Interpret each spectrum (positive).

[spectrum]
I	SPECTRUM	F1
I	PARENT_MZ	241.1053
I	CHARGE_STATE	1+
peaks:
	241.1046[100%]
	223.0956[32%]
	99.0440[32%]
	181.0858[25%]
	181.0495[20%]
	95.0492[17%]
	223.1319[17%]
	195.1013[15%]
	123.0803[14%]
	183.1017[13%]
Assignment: Precursor loses H2O to 223.0956. Small ions: 123.0803 C8H11O+, 99.0440 C5H7O2+, 95.0492 C6H7O+. tR 1.5 min.

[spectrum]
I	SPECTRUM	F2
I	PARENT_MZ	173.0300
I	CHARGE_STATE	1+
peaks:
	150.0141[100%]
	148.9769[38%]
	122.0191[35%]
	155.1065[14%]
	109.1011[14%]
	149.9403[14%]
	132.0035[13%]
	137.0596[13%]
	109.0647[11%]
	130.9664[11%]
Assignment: Unassigned. tR 1.5 min.

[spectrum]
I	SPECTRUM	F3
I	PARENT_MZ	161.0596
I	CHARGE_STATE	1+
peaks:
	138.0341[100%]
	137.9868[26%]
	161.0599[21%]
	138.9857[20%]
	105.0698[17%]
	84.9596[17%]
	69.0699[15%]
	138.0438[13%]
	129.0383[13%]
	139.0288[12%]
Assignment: Ion formula probably C10H9O2+. Much of the strong signal is not assigned to this ion. tR 1.4 min.

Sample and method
MS platform: Q Exactive
Method: C18 positive ESI Q Exactive Plus
Run type: blank
Dataset: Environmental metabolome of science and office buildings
